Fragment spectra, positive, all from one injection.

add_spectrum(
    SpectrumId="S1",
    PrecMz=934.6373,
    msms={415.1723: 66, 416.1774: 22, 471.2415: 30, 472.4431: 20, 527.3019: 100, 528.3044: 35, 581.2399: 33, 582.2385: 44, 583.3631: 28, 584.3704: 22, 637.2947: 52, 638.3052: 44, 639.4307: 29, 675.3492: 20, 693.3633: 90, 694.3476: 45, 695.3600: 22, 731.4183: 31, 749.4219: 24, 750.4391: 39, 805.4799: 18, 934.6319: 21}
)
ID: Tentative composition C56H88NO10+. Another ion of the same compound would help confirm this. Estimated probability 0.71. RT 10.1 min.
Annotated peaks: m/z 934.6319 C56H88NO10+ (precursor) | m/z 805.4799 C48H69O10+ loss of C8H19N | m/z 749.4219 C44H61O10+ loss of C12H27N | m/z 693.3633 C40H53O10+ | m/z 637.2947 C36H45O10+ | m/z 584.3704 C38H50NO4+ | m/z 583.3631 C35H51O7+ | m/z 581.2399 C32H37O10+ | m/z 415.1723 C23H27O7+

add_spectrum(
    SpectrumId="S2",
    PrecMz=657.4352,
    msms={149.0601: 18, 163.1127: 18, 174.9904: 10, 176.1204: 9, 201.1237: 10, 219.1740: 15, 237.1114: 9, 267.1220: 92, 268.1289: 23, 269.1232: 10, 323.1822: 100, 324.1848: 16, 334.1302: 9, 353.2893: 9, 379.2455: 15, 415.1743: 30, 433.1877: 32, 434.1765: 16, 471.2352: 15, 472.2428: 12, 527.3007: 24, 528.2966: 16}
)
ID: [M+H]+ of C39H60O8; best candidate, uncertain: CC(C)(C)c1cc(CCC(=O)OCC(CO)(CO)COC(=O)CCc2cc(C(C)(C)C)c(O)c(C(C)(C)C)c2)cc(C(C)(C)C)c1O. Likely class: Benzene and substituted derivatives. Estimated probability 0.60. RT 8.5 min.
Annotated peaks: m/z 527.3007 C31H43O7+ loss of C8H18O | m/z 471.2352 C27H35O7+ loss of C12H26O | m/z 433.1877 C23H29O8+ | m/z 415.1743 C23H27O7+ | m/z 379.2455 C22H35O5+ | m/z 323.1822 C18H27O5+ | m/z 269.1232 C10H21O8+ | m/z 267.1220 C14H19O5+ | m/z 237.1114 C13H17O4+ | m/z 219.1740 C15H23O+ | m/z 149.0601 C9H9O2+
Ranked candidates for C39H60O8 [M+H]+: CC(C)(C)c1cc(CCC(=O)OCC(CO)(CO)COC(=O)CCc2cc(C(C)(C)C)c(O)c(C(C)(C)C)c2)cc(C(C)(C)C)c1O 0.60 | CC(C)(C)c1cc(CCC(=O)OCC(C)(COC(=O)CCc2cc(C(C)(C)C)c(O)c(C(C)(C)C)c2)C(O)O)cc(C(C)(C)C)c1O 0.07 | none of these 0.33

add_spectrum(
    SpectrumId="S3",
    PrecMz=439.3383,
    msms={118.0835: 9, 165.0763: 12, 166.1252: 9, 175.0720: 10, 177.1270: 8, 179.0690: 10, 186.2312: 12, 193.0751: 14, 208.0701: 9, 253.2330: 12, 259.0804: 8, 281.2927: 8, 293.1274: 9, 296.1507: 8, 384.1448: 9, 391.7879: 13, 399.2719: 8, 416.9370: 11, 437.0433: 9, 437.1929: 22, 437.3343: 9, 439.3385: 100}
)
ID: Tentative composition C24H48NaO5+. Another ion of the same compound would help confirm this. RT 9.7 min.

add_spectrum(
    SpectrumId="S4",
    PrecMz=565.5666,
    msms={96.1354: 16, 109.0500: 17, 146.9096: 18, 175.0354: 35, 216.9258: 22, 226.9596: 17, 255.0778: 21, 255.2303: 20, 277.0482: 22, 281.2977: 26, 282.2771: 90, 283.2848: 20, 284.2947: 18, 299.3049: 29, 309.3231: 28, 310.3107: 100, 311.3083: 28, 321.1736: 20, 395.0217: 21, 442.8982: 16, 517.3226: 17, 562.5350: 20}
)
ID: Ion formula C36H73N2O2+; adduct and structure open. This scan alone may not settle the call. Some main peaks are unassigned, so the spectrum may be mixed. RT 10.8 min.

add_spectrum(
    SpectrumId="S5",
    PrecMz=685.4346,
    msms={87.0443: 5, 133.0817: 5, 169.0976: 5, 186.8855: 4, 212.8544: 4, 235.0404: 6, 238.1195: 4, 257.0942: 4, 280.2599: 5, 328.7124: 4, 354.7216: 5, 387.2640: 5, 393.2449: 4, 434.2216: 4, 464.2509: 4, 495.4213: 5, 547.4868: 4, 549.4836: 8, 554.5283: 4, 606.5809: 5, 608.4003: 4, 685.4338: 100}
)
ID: Ion formula C42H63NaO4P+; adduct and structure open. Another ion of the same compound would help confirm this. RT 9.5 min.

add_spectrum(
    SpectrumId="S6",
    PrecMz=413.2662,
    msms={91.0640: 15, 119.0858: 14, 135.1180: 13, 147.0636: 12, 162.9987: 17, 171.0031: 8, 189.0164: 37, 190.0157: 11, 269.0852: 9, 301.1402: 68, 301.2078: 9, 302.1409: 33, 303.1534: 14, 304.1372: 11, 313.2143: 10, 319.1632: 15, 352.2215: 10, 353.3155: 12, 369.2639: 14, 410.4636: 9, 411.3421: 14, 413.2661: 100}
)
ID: [M+Na]+ of C24H38O4; a weak lead is Diisooctyl phthalate, CC(C)CCCCCOC(=O)c1ccccc1C(=O)OCCCCCC(C)C or something close to it. RT 9.8 min.

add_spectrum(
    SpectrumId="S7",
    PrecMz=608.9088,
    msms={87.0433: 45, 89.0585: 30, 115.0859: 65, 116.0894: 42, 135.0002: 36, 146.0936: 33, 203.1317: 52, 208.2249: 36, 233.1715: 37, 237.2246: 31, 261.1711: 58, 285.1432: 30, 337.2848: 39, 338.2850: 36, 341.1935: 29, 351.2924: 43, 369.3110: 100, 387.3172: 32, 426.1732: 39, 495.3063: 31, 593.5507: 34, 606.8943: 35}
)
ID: Small ions: 115.0859 C5H11N2O+, 89.0585 C4H9O2+, 87.0433 C4H7O2+. Possible markers: 89.0585 (polyethylene glycol unit). RT 9.2 min.

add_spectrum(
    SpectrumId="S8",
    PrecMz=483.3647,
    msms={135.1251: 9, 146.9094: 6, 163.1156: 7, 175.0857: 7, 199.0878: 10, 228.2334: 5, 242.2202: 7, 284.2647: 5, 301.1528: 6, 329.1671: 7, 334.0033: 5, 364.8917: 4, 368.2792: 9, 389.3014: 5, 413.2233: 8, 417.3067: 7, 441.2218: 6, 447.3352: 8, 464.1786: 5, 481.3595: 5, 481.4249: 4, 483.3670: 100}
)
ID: Tentative composition C26H52NaO6+. Another ion of the same compound would help confirm this. RT 9.6 min.

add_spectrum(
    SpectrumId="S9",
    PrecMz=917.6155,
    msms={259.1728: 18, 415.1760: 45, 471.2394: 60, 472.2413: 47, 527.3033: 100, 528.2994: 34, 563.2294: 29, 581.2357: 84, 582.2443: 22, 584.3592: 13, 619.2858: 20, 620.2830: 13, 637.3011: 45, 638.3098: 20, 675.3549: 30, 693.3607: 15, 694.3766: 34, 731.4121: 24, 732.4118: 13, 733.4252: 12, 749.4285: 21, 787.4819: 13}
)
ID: Tentative composition C56H85O10+. This scan alone may not settle the call. Estimated probability 0.81. RT 10.1 min.
Annotated peaks: m/z 787.4819 C48H67O9+ loss of C8H18O | m/z 749.4285 C44H61O10+ loss of C12H24 | m/z 733.4252 C44H61O9+ loss of C12H24O | m/z 731.4121 C44H59O9+ loss of C12H26O | m/z 693.3607 C40H53O10+ | m/z 675.3549 C40H51O9+ | m/z 637.3011 C36H45O10+ | m/z 619.2858 C36H43O9+ | m/z 581.2357 C32H37O10+ | m/z 563.2294 C32H35O9+ | m/z 471.2394 C27H35O7+ | m/z 415.1760 C23H27O7+

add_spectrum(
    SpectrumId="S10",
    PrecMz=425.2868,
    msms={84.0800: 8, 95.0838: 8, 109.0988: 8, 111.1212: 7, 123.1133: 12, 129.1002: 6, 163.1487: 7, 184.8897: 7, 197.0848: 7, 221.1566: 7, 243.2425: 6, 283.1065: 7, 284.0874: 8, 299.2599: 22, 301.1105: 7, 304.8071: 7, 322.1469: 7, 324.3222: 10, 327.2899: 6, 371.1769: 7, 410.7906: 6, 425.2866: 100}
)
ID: Small ions: 163.1487 C12H19+, 84.0800 C5H10N+. Possible markers: 84.0800 (lysine or pipecolate immonium). RT 8.6 min.

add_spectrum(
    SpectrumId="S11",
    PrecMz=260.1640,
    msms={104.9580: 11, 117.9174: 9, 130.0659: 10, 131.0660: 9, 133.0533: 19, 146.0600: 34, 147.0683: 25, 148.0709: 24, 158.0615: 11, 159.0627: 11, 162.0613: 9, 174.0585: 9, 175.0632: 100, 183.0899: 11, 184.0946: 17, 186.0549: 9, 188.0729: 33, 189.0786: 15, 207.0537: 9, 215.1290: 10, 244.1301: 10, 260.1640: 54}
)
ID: [M+H]+ of C16H21NO2; a weak lead is 2-heptyl-3-hydroxy-4(1H)-Quinolone, CCCCCCCc1nc2ccccc2c(O)c1O or something close to it. Likely class: Quinolines and derivatives. Estimated probability 0.58. RT 10.7 min.
Annotated peaks: m/z 260.1640 C16H22NO2+ (precursor) | m/z 146.0600 C9H8NO+ loss of C7H14O | m/z 130.0659 C9H8N+ loss of C7H14O2
Ranked candidates for C16H21NO2 [M+H]+: 2-heptyl-3-hydroxy-4(1H)-Quinolone, CCCCCCCc1nc2ccccc2c(O)c1O 0.41 | none of these 0.59

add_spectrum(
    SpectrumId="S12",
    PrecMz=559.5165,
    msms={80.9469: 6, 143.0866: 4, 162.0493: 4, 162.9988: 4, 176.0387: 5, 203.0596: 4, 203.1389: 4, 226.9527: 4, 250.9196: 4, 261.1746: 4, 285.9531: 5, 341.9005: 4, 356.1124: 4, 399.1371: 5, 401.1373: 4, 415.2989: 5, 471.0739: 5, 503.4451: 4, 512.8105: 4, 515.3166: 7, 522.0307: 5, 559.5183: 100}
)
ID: Tentative composition C34H68N2NaO2+. Another ion of the same compound would help confirm this. RT 10.5 min.

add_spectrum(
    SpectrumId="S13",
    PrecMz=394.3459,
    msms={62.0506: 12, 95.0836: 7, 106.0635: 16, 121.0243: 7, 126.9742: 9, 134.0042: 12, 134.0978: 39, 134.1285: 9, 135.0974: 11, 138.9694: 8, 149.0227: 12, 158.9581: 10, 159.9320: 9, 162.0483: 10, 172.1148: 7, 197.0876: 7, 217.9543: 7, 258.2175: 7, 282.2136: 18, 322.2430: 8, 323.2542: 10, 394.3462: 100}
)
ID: Ion formula C28H44N+; adduct and structure open. This scan alone may not settle the call. RT 10.5 min.

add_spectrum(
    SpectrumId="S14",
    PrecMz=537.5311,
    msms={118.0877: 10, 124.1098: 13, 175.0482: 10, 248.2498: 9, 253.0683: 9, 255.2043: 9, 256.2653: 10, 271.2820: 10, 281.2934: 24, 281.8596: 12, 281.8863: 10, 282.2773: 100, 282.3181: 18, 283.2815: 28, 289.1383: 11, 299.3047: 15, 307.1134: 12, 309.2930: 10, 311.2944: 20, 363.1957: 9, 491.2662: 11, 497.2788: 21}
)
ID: Tentative composition C34H69N2O2+. This scan alone may not settle the call. Estimated probability 0.80. RT 10.4 min.
Annotated peaks: m/z 311.2944 C20H39O2+ | m/z 299.3047 C18H39N2O+ | m/z 282.2773 C18H36NO+ | m/z 281.2934 C18H37N2+ | m/z 255.2043 C14H27N2O2+
Ranked candidates for C34H68N2O2 [M+H]+: N-[2-(hexadecanoylamino)ethyl]hexadecanamide, CCCCCCCCCCCCCCCC(=O)NCCNC(=O)CCCCCCCCCCCCCCC 0.21 | 2-hexyl-N-[2-(2-hexyldecanoylamino)ethyl]decanamide, CCCCCCCCC(CCCCCC)C(=O)NCCNC(=O)C(CCCCCC)CCCCCCCC 0.03 | none of these 0.76

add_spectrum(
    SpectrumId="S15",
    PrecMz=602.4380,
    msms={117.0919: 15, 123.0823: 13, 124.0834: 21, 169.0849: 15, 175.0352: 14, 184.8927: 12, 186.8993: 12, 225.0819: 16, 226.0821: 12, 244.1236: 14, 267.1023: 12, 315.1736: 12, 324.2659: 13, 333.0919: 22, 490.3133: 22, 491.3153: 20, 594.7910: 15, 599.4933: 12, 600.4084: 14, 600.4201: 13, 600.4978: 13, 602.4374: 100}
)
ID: Tentative composition C34H61NNaO6+. This scan alone may not settle the call. RT 10.4 min.

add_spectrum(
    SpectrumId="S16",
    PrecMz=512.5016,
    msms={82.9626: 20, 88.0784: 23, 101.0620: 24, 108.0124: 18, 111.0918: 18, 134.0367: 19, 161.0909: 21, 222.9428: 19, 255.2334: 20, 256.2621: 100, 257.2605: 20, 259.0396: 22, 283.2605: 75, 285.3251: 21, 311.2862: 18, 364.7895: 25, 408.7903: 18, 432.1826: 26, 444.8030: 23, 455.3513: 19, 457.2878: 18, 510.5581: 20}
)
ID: Tentative composition C32H66NO3+. Some main peaks are unassigned, so the spectrum may be mixed. RT 10.1 min.

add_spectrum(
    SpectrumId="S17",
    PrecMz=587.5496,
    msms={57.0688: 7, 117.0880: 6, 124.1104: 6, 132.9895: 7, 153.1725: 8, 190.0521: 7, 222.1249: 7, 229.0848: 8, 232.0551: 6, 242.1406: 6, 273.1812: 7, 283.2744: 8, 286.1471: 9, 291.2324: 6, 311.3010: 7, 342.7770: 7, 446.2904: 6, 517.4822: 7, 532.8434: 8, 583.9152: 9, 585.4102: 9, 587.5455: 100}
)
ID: Tentative composition C36H72N2NaO2+. Another ion of the same compound would help confirm this. RT 10.9 min.

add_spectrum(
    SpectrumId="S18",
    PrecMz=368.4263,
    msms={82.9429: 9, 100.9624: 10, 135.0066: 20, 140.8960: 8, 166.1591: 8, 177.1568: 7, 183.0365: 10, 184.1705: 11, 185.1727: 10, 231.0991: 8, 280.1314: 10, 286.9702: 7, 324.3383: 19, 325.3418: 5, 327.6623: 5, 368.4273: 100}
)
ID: Tentative composition C25H54N+. This scan alone may not settle the call. RT 10.9 min.

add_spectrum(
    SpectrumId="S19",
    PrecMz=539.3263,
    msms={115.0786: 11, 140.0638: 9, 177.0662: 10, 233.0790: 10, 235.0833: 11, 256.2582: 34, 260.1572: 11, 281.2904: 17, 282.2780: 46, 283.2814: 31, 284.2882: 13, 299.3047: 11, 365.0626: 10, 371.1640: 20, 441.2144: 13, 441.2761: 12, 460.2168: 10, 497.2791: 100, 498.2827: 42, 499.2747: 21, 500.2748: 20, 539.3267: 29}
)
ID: Ion formula C31H49NaO4P+; adduct and structure open. Another ion of the same compound would help confirm this. RT 10.4 min.

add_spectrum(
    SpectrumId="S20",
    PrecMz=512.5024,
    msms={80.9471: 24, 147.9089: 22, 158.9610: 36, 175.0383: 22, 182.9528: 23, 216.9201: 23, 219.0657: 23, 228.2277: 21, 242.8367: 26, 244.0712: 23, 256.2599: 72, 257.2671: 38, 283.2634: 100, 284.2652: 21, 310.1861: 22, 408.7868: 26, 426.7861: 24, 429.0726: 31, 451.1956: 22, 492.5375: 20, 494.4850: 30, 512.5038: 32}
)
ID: Tentative composition C32H66NO3+. Some main peaks are unassigned, so the spectrum may be mixed. RT 11.0 min.

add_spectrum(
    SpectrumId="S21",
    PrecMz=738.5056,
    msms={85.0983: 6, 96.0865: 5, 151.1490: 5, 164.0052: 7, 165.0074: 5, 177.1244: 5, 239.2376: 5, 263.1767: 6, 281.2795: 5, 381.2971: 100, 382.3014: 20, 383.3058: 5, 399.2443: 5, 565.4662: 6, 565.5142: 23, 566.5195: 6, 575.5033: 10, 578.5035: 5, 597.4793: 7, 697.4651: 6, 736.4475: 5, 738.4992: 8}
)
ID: Tentatively the lipid PE 34:2 (C39H74NO8P, [M+Na]+). Another ion of the same compound would help confirm this. Estimated probability 0.63. RT 9.2 min.
Annotated peaks: m/z 738.4992 C39H74NNaO8P+ (precursor) | m/z 597.4793 C37H66NaO4+ loss of C2H8NO4P | m/z 239.2376 C16H31O+ | m/z 177.1244 C10H18NaO+ | m/z 151.1490 C11H19+

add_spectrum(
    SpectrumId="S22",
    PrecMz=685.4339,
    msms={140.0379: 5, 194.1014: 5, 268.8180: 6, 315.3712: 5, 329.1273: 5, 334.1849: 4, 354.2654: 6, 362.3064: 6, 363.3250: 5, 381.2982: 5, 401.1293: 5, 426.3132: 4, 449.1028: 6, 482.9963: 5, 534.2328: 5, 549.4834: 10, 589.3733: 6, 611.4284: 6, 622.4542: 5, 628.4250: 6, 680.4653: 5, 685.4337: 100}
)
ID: Ion formula C42H63NaO4P+; adduct and structure open. Another ion of the same compound would help confirm this. RT 8.9 min.

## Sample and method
Species named by the depositors: Homo sapiens
Instrument: maXis
Preparation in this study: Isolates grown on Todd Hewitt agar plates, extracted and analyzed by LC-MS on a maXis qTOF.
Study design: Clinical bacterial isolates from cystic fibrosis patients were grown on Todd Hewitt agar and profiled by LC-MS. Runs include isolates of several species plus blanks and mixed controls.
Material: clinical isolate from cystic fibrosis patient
Medium: Todd Hewitt agar
Dataset: CF Strains Todd Hewitt Agar
